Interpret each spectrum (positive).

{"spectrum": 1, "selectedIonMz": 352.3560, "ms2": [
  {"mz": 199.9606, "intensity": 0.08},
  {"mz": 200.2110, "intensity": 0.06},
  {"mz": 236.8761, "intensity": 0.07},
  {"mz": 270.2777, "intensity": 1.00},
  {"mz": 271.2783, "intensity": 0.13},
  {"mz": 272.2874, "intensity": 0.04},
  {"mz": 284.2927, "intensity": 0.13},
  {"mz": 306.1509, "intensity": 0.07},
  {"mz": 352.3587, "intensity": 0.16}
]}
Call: Best ion formula, uncertain: C23H46NO+. This scan alone may not settle the call. (p = 0.66). Observed at 569 s.
Peaks: 352.3587 C23H46NO+ (precursor); 270.2777 C17H36NO+

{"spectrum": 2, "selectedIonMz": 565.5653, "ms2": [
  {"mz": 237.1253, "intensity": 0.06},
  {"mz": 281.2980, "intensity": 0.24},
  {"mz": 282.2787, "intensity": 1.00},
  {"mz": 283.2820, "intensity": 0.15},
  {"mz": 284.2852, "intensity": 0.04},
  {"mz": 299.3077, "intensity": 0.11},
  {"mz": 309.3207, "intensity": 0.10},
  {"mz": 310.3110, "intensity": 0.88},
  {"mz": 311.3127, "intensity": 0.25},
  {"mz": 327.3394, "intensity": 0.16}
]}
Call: [M+H]+ of C36H72N2O2; probably N-[2-(hexadecanoylamino)ethyl]octadecanamide, CCCCCCCCCCCCCCCCCC(=O)NCCNC(=O)CCCCCCCCCCCCCCC or a near isomer. Likely class: Fatty Acyls. This scan alone may not settle the call. (p = 0.74). Observed at 569 s.
Peaks: 310.3110 C20H40NO+; 282.2787 C18H36NO+
Possible structures for C36H72N2O2 [M+H]+ (probability): N-[2-(hexadecanoylamino)ethyl]octadecanamide, CCCCCCCCCCCCCCCCCC(=O)NCCNC(=O)CCCCCCCCCCCCCCC, p=0.74; not listed, p=0.26

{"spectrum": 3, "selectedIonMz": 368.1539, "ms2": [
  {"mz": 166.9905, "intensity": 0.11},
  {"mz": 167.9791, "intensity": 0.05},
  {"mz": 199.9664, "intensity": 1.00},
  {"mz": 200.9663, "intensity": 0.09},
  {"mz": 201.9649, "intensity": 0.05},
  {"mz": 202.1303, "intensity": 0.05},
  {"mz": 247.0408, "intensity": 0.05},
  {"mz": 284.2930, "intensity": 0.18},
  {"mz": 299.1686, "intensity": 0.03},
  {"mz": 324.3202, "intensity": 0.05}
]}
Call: Best ion formula, uncertain: C19H30NS3+. Some main peaks are unassigned, so the spectrum may be mixed. Observed at 572 s.

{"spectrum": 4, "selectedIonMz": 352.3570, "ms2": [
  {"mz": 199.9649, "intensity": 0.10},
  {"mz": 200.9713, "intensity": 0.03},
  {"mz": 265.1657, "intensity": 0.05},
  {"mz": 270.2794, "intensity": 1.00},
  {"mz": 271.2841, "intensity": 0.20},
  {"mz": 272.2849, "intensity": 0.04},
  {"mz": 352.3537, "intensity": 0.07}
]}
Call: Best ion formula, uncertain: C23H46NO+. This scan alone may not settle the call. (p = 0.70). Observed at 568 s.
Peaks: 352.3537 C23H46NO+ (precursor); 270.2794 C17H36NO+

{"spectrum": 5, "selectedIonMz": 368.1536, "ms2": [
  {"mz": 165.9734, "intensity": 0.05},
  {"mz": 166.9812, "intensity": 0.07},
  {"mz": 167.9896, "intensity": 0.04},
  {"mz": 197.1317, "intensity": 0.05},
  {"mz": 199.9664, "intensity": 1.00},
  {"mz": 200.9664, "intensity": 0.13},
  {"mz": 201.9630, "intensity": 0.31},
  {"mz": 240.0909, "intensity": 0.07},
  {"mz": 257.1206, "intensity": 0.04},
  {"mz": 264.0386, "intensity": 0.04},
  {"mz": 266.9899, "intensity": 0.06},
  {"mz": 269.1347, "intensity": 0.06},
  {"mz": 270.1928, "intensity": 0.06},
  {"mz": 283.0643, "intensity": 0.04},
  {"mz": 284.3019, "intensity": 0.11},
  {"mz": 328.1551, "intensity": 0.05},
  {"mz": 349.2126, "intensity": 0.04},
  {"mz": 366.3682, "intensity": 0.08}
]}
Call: Best ion formula, uncertain: C19H30NS3+. This scan alone may not settle the call. Some main peaks are unassigned, so the spectrum may be mixed. Observed at 571 s.

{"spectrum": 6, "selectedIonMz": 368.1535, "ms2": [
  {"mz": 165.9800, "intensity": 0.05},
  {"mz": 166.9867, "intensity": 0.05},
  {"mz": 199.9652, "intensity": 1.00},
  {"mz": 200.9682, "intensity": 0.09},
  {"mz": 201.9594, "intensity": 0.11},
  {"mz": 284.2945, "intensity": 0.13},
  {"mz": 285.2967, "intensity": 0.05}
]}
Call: Best ion formula, uncertain: C19H30NS3+. Some main peaks are unassigned, so the spectrum may be mixed. Observed at 576 s.

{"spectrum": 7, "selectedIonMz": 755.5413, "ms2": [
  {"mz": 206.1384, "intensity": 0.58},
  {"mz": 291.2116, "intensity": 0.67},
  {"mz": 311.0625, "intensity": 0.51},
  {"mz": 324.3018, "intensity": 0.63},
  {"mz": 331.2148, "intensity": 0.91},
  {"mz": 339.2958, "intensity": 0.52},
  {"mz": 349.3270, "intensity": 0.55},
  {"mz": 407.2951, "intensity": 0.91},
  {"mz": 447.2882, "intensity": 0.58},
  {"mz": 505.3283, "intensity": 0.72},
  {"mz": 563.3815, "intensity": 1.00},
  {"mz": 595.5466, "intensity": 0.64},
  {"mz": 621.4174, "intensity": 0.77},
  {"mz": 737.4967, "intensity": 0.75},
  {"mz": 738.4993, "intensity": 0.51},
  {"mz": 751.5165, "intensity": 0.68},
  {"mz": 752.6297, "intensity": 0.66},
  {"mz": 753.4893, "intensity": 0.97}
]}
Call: Best ion formula, uncertain: C44H76NaO8+. Another ion of the same compound would help confirm this. Some main peaks are unassigned, so the spectrum may be mixed. Observed at 569 s.

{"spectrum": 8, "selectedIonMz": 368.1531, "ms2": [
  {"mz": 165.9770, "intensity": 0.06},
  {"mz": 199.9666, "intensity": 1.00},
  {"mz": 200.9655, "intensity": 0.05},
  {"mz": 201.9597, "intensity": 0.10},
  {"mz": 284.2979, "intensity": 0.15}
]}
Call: Best ion formula, uncertain: C19H30NS3+. Some main peaks are unassigned, so the spectrum may be mixed. Observed at 575 s.

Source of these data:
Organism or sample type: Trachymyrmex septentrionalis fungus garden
Mass spectrometer: maXis
Study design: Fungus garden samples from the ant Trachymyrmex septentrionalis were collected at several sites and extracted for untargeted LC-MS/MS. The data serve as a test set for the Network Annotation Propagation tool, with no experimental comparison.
Method: C18 reversed phase, ESI, maXis Q-TOF
Material: fungus garden
Extract: dichloromethane/methanol
Data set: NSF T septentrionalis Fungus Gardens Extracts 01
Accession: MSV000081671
